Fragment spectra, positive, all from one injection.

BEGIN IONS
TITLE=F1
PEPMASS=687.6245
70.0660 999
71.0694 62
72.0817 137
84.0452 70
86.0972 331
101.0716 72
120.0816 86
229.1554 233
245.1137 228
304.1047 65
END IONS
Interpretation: Fragments with one fitting formula: 120.0816 C8H10N+, 101.0716 C4H9N2O+, 86.0972 C5H12N+, 84.0452 C4H6NO+. Possible markers: 86.0972 (leucine or isoleucine immonium). No confident formula. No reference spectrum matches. Retention time: 12.0 min.

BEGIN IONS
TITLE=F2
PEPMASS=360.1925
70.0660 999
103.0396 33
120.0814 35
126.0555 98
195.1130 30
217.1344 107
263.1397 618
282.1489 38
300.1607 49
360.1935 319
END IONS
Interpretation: Tentatively Pro-Pro-Phe, O=C(O)C(Cc1ccccc1)NC(=O)C1CCCN1C(=O)C1CCCN1 or a related isomer (C19H25N3O4, [M+H]+). (p = 0.52). Retention time: 12.0 min.
Peak formulas, by exact mass: 70.0660: C4H8N+; 126.0555: C6H8NO2+; 217.1344: C13H17N2O+; 263.1397: C14H19N2O3+; 300.1607: C18H22NO3+; 360.1935: C19H26N3O4+ (precursor)
Candidates for C19H25N3O4 [M+H]+, with the chance of each: Pro-Pro-Phe, O=C(O)C(Cc1ccccc1)NC(=O)C1CCCN1C(=O)C1CCCN1 0.34; Pro-Phe-Pro, O=C(NC(Cc1ccccc1)C(=O)N1CCCC1C(=O)O)C1CCCN1 0.04; not listed 0.62

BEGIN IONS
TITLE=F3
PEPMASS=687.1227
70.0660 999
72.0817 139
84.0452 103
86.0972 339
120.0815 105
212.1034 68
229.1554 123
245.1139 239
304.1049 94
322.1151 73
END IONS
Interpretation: Fragments with one fitting formula: 120.0815 C8H10N+, 86.0972 C5H12N+, 84.0452 C4H6NO+. Possible markers: 86.0972 (leucine or isoleucine immonium). No confident formula. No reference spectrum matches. Retention time: 12.0 min.

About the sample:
Sample origin: Pseudomonas fluorescens
MS platform: Q Exactive
Preparation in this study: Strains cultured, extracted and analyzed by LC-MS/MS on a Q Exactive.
Strain: Pf3
Title: Tiny Earth JGI strains Batch 1
